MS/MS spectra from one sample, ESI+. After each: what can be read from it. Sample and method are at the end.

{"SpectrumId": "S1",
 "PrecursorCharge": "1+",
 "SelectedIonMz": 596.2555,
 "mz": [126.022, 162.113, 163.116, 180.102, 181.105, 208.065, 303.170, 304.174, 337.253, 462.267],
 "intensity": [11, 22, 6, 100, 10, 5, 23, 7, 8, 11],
 "annotation": ["C2H8NO3S+", "C7H16NO3+", "", "C10H14NO2+", "", "C7H14NO4S+", "", "", "C24H33O+", ""]}
Best ion formula, uncertain: C26H46NO10S2+. RT 5.3 min.

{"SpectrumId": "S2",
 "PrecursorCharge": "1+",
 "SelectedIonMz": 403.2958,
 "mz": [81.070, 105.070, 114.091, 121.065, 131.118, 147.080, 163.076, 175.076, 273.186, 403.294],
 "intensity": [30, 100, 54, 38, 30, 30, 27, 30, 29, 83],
 "annotation": ["C6H9+", "C8H9+", "C6H12NO+", "C8H9O+", "C6H15N2O+", "C10H11O+", "C10H11O2+", "C11H11O2+", "C18H25O2+", "C24H39N2O3+ precursor"]}
Best ion formula, uncertain: C24H39N2O3+. This ion alone may not settle the call. RT 5.3 min.

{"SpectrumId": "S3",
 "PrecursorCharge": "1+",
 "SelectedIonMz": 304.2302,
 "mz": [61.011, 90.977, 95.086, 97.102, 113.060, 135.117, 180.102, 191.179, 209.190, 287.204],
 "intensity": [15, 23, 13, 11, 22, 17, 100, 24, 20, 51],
 "annotation": ["C2H5S+", "", "C7H11+", "C7H13+", "C6H9O2+", "C10H15+", "", "C14H23+", "C14H25O+", "C16H31O2S+"]}
Best ion formula, uncertain: C16H34NO2S+. This scan alone may not settle the call. RT 5.4 min.

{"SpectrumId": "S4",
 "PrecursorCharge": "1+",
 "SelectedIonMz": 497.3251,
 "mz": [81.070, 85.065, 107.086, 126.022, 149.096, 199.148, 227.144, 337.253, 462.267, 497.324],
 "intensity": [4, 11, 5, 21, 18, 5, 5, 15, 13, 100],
 "annotation": ["C6H9+", "C5H9O+", "C8H11+", "", "C10H13O+", "C15H19+", "C16H19O+", "C24H33O+", "", "C29H46NaO5+ precursor"]}
Best ion formula, uncertain: C29H46NaO5+. This ion alone may not settle the call. RT 5.5 min.

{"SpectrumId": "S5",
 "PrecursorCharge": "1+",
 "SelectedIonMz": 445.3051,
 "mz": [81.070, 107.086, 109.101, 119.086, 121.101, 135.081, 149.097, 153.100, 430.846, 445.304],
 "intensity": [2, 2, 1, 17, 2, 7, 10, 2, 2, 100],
 "annotation": ["C6H9+", "C8H11+", "C8H13+", "C9H11+", "C9H13+", "C9H11O+", "C10H13O+", "C6H14N2NaO+", "", "C24H42N2NaO4+ precursor"]}
Best ion formula, uncertain: C24H42N2NaO4+. This ion alone may not settle the call. RT 5.6 min.

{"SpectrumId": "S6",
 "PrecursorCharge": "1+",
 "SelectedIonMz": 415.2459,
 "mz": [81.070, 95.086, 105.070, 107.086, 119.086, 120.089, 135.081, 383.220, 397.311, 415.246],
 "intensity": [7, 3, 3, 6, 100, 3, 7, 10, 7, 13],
 "annotation": ["C6H9+", "", "", "C8H11+", "C9H11+", "", "C9H11O+", "C22H32NaO4+", "", "C23H36NaO5+ precursor"]}
Ion C23H36NaO5+, likely [M+Na]+ of C23H36O5; structure open. This scan alone may not settle the call. RT 5.6 min.

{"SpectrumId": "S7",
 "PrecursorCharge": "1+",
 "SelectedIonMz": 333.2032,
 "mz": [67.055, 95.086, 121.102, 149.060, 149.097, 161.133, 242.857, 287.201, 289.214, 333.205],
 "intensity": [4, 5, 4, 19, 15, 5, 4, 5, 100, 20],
 "annotation": ["C5H7+", "C7H11+", "C9H13+", "C9H9O2+", "C10H13O+", "C12H17+", "", "", "C17H30NaO2+", "C18H30NaO4+ precursor"]}
Ion C18H30NaO4+, likely [M+Na]+ of C18H30O4; structure open. RT 5.7 min.

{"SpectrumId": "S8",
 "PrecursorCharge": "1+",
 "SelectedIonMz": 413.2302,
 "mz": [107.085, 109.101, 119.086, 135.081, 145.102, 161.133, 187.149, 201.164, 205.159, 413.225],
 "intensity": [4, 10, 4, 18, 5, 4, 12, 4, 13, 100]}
Small ions: 161.133 C12H17+, 135.081 C9H11O+, 119.086 C9H11+, 109.101 C8H13+, 107.085 C8H11+. Formula: undetermined. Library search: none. RT 5.7 min.

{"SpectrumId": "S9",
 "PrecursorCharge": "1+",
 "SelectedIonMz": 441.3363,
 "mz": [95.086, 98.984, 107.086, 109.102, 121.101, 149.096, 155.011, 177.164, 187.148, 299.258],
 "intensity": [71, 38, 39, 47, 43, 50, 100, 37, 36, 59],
 "annotation": ["C7H11+", "", "C8H11+", "C8H13+", "C9H13+", "C10H13O+", "", "C13H21+", "C14H19+", "C18H35O3+"]}
Composition C29H45O3+; not identified further. This scan alone may not settle the call. RT 5.9 min.

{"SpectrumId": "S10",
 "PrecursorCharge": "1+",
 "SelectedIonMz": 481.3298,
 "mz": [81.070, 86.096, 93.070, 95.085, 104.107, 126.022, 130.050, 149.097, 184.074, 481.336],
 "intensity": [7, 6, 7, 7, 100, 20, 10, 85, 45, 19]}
Small ions: 149.097 C10H13O+, 130.050 C5H8NO3+, 104.107 C5H14NO+, 95.085 C7H11+, 93.070 C7H9+, 86.096 C5H12N+, 81.070 C6H9+. Formula: undetermined. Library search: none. RT 5.9 min.

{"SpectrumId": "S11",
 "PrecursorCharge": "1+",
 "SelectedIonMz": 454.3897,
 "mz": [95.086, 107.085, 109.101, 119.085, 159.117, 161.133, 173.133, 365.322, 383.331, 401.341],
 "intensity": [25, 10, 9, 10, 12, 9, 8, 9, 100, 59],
 "annotation": ["C7H11+", "C8H11+", "C8H13+", "C9H11+", "C12H15+", "C12H17+", "C13H17+", "C27H41+", "C27H43O+", "C27H45O2+"]}
Likely 5beta-cholestane-3alpha,7alpha,12alpha,26-tetrol, CC(CO)CCCC(C)C1CCC2C3C(O)CC4CC(O)CCC4(C)C3CC(O)C12C or a close isomer (C27H48O4, [M+NH4]+). Likely class: Steroids and steroid derivatives. RT 6.0 min.
Candidates for C27H48O4 [M+NH4]+, with the chance of each: 5beta-cholestane-3alpha,7alpha,12alpha,26-tetrol, CC(CO)CCCC(C)C1CCC2C3C(O)CC4CC(O)CCC4(C)C3CC(O)C12C (0.39); 5beta-Cholestane-3alpha,7alpha,12alpha,23-tetrol, CC(C)CC(O)CC(C)C1CCC2C3C(O)CC4CC(O)CCC4(C)C3CC(O)C12C (0.05); Cholestane-3,7,12,25-tetrol, CC(CCCC(C)(C)O)C1CCC2C3C(O)CC4CC(O)CCC4(C)C3CC(O)C12C (0.04); 5alpha-Cholestane-3alpha,7alpha,16alpha,26-tetrol, CC(CO)CCCC(C)C1C(O)CC2C3C(O)CC4CC(O)CCC4(C)C3CCC21C (0.04); 5beta-cholestane-3alpha,7alpha,12alpha,24-tetrol, CC(C)C(O)CCC(C)C1CCC2C3C(O)CC4CC(O)CCC4(C)C3CC(O)C12C (0.03); something else (0.45)

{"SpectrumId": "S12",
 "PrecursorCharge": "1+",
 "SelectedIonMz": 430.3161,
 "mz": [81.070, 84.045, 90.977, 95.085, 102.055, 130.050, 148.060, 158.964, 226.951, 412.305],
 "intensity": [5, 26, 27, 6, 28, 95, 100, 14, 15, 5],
 "annotation": ["C6H9+", "C4H6NO+", "", "C7H11+", "C4H8NO2+", "C5H8NO3+", "C5H10NO4+", "", "", "C23H42NO5+"]}
[M+H]+ of C23H43NO6; a weak lead is 2-(12-hydroxyoctadecanoylamino)pentanedioic acid, CCCCCCC(O)CCCCCCCCCCC(=O)NC(CCC(=O)O)C(=O)O or something close to it. Likely class: Carboxylic acids and derivatives. RT 6.0 min.
Candidates for C23H43NO6 [M+H]+, with the chance of each: 2-(12-hydroxyoctadecanoylamino)pentanedioic acid, CCCCCCC(O)CCCCCCCCCCC(=O)NC(CCC(=O)O)C(=O)O (0.33); 3-hydroxyoctadecanoyl glutamic acid, CCCCCCCCCCCCCCCC(O)CC(=O)NC(CCC(=O)O)C(=O)O (in silico) (0.06); something else (0.61)

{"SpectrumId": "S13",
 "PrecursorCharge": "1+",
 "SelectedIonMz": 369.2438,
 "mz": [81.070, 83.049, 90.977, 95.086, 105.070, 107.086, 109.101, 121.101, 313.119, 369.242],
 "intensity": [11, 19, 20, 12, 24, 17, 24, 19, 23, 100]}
Small ions: 121.101 C9H13+, 109.101 C8H13+, 107.086 C8H11+, 105.070 C8H9+, 95.086 C7H11+, 83.049 C5H7O+, 81.070 C6H9+. Formula: undetermined. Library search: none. RT 6.0 min.

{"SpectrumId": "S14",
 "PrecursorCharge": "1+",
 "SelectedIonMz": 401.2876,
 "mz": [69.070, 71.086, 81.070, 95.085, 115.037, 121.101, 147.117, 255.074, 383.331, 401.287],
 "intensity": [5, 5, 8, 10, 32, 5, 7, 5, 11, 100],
 "annotation": ["C5H9+", "C5H11+", "C6H9+", "C7H11+", "C3H8NaO3+", "C9H13+", "C11H15+", "", "", "C20H42NaO6+ precursor"]}
Ion C20H42NaO6+, likely [M+Na]+ of C20H42O6; structure open. This scan alone may not settle the call. RT 6.0 min.

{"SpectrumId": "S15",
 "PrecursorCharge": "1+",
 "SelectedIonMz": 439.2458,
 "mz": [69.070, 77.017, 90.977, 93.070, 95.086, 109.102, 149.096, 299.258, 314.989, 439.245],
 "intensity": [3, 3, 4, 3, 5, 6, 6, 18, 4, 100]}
Best ion formula, uncertain: C25H36NaO5+. This ion alone may not settle the call. RT 6.1 min.

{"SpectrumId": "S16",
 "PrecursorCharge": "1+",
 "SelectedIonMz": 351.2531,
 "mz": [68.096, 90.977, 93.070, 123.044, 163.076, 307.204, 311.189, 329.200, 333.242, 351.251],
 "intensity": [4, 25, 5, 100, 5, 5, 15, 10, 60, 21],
 "annotation": ["", "", "C7H9+", "C7H7O2+", "C10H11O2+", "", "", "", "C21H33O3+", "C21H35O4+ precursor"]}
Best ion formula, uncertain: C21H35O4+. This ion alone may not settle the call. RT 6.3 min.

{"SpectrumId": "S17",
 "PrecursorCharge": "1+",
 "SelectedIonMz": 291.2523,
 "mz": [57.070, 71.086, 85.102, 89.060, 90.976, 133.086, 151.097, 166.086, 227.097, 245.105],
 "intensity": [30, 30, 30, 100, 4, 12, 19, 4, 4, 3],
 "annotation": ["C4H9+", "C5H11+", "C6H13+", "", "", "", "C6H15O4+", "", "", ""]}
Likely 2-[2-(2-decoxyethoxy)ethoxy]ethanol, CCCCCCCCCCOCCOCCOCCO or a close isomer (C16H34O4, [M+H]+). RT 6.3 min.
Candidates for C16H34O4 [M+H]+, with the chance of each: 2-[2-(2-decoxyethoxy)ethoxy]ethanol, CCCCCCCCCCOCCOCCOCCO (0.73); something else (0.27)

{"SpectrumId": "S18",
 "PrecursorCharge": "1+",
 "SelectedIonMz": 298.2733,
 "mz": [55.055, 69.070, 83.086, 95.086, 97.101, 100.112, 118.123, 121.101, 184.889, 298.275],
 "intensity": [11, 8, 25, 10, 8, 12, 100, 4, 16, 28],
 "annotation": ["C4H7+", "C5H9+", "C6H11+", "C7H11+", "C7H13+", "C6H14N+", "C6H16NO+", "C9H13+", "", "C18H36NO2+ precursor"]}
Best ion formula, uncertain: C18H36NO2+. RT 6.4 min.
Candidates for C18H35NO2 [M+H]+, with the chance of each: N-(1-hydroxyhexan-2-yl)dodec-11-enamide, C=CCCCCCCCCCC(=O)NC(CO)CCCC (0.14); something else (0.86)

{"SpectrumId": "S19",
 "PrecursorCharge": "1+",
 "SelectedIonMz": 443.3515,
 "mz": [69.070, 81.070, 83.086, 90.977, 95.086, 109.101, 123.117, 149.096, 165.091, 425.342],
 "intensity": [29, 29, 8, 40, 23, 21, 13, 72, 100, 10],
 "annotation": ["C5H9+", "C6H9+", "C6H11+", "", "C7H11+", "C8H13+", "C9H15+", "C10H13O+", "C10H13O2+", "C29H45O2+"]}
Ion C29H47O3+, likely [M+H]+ of C29H46O3; structure open. RT 6.5 min.
Candidates for C29H46O3 [M+H]+, with the chance of each: CC(C)=CCCC(C)=CCCC(C)=CCCC(C)(O)CCc1c(C)c(O)c(C)c(C)c1O (0.17); CC(C)=CCCC(C)=CCCC(C)=CCCC(C)(O)CCc1c(C)c(C)c(O)c(O)c1C (0.05); something else (0.78)

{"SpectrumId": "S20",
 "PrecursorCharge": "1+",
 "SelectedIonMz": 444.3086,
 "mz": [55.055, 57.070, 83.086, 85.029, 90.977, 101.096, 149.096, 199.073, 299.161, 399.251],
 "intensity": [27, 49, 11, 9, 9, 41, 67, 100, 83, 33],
 "annotation": ["C4H7+", "C4H9+", "C6H11+", "C4H5O2+", "", "C6H13O+", "C10H13O+", "C6H16O5P+", "C12H28O6P+", "C18H40O7P+"]}
Ion C20H47NO7P+, likely [M+NH4]+ of C20H43O7P; structure open. RT 6.5 min.

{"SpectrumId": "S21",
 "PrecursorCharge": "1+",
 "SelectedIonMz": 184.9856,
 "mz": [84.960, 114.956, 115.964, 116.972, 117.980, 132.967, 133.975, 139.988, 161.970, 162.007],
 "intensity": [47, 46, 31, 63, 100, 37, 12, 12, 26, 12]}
Reads as inorganic or metal-containing ion. RT 6.6 min.

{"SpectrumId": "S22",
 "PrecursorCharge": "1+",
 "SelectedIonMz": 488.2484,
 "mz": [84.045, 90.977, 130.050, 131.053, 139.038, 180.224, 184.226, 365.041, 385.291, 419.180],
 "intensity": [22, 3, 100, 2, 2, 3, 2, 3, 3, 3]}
Small ions: 130.050 C5H8NO3+, 84.045 C4H6NO+. Formula: undetermined. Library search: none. RT 6.6 min.

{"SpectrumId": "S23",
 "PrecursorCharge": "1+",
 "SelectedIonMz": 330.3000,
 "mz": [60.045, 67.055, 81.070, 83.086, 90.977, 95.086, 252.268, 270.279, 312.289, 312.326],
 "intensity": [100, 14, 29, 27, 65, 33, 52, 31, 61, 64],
 "annotation": ["C2H6NO+", "C5H7+", "C6H9+", "C6H11+", "", "C7H11+", "C17H34N+", "C17H36NO+", "C19H38NO2+", ""]}
Ion C19H40NO3+, likely [M+H]+ of C19H39NO3; structure open. RT 6.7 min.

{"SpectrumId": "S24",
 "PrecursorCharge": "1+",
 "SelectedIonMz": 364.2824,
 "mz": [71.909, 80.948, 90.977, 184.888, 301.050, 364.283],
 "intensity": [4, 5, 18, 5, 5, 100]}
Composition C20H39NNaO3+; not identified further. This ion alone may not settle the call. RT 6.8 min.

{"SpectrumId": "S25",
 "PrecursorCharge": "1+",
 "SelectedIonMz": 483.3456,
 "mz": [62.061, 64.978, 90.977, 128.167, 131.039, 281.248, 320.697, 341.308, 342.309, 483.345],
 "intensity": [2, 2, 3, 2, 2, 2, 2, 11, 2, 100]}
Best ion formula, uncertain: C31H47O4+. This scan alone may not settle the call. RT 6.8 min.

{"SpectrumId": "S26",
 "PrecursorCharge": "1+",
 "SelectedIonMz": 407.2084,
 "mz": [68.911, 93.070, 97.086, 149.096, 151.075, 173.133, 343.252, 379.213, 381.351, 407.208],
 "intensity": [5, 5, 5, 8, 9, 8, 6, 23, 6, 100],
 "annotation": ["", "C7H9+", "", "C10H13O+", "C9H11O2+", "C13H17+", "", "C22H27N4O2+", "", "C23H27N4O3+ precursor"]}
Best ion formula, uncertain: C23H27N4O3+. This scan alone may not settle the call. RT 6.9 min.

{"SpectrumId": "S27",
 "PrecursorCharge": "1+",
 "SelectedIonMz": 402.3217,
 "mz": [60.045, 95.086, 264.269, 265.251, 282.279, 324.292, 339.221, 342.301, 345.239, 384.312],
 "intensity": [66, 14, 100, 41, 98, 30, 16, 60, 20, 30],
 "annotation": ["C2H6NO+", "C7H11+", "C18H34N+", "", "C18H36NO+", "", "", "C20H40NO3+", "", "C22H42NO4+"]}
[M+H]+ of C22H43NO5; a weak lead is CCCCCCCCCCCCCCC(OC(C)=O)C(O)C(CO)NC(C)=O or something close to it. RT 7.0 min.
Candidates for C22H43NO5 [M+H]+, with the chance of each: CCCCCCCCCCCCCCC(OC(C)=O)C(O)C(CO)NC(C)=O (0.17); CCCCCCCCCCCCCCC(O)C(OC(C)=O)C(CO)NC(C)=O (0.10); [(2R,3S,4R)-2-acetamido-3,4-dihydroxyoctadecyl] acetate, CCCCCCCCCCCCCCC(O)C(O)C(COC(C)=O)NC(C)=O (0.08); something else (0.65)

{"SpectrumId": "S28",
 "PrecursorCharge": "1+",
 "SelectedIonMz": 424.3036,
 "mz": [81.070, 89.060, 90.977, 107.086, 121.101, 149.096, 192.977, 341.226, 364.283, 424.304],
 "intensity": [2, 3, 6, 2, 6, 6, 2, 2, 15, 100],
 "annotation": ["C6H9+", "", "", "C8H11+", "C9H13+", "C10H13O+", "", "", "C20H39NNaO3+", "C22H43NNaO5+ precursor"]}
Best ion formula, uncertain: C22H43NNaO5+. RT 7.0 min.

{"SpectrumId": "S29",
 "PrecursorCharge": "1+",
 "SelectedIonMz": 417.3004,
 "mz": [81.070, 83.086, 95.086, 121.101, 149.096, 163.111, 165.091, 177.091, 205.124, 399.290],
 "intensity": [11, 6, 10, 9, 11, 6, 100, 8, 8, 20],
 "annotation": ["C6H9+", "C6H11+", "C7H11+", "C9H13+", "C10H13O+", "C11H15O+", "C10H13O2+", "C11H13O2+", "", "C26H39O3+"]}
Ion C26H41O4+, likely [M+H]+ of C26H40O4; structure open. RT 7.0 min.
Candidates for C26H40O4 [M+H]+, with the chance of each: CC(=CCCCCC(C)C(=O)O)CCCC1(C)CCc2c(C)c(O)c(C)c(C)c2O1 (0.08); CC(=CCCC(C)CCCC1(C)CCc2c(C)c(O)c(C)c(C)c2O1)CCC(=O)O (in silico) (0.05); something else (0.87)

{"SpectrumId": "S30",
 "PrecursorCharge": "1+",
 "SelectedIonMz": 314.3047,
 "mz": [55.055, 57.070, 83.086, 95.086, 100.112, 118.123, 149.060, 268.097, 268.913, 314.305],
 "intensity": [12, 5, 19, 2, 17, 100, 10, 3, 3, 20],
 "annotation": ["C4H7+", "C4H9+", "C6H11+", "", "C6H14N+", "C6H16NO+", "", "", "", "C19H40NO2+ precursor"]}
Best ion formula, uncertain: C19H40NO2+. RT 7.0 min.

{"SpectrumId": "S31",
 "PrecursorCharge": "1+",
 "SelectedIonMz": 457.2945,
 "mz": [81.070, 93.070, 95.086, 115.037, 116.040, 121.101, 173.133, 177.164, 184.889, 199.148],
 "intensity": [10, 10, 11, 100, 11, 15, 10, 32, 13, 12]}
Best ion formula, uncertain: C28H41O5+. This scan alone may not settle the call. RT 7.0 min.

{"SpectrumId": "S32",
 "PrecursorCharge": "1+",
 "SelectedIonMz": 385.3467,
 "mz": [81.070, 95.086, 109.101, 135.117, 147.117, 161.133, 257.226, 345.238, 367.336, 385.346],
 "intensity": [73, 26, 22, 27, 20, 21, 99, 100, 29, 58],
 "annotation": ["C6H9+", "C7H11+", "C8H13+", "C10H15+", "C11H15+", "C12H17+", "C19H29+", "", "C27H43+", "C27H45O+ precursor"]}
Composition C27H45O+; not identified further. RT 7.0 min.

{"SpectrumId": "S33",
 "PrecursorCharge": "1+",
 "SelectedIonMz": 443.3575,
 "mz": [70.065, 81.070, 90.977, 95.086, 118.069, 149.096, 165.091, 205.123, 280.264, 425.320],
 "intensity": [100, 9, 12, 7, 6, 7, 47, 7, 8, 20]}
Small ions: 149.096 C10H13O+, 95.086 C7H11+, 81.070 C6H9+, 70.065 C4H8N+. Formula: undetermined. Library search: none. RT 7.1 min.

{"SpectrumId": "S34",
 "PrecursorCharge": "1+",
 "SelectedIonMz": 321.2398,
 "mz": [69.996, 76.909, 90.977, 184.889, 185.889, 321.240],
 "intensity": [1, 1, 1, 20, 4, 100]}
Composition C18H34NaO3+; not identified further. This ion alone may not settle the call. RT 7.1 min.
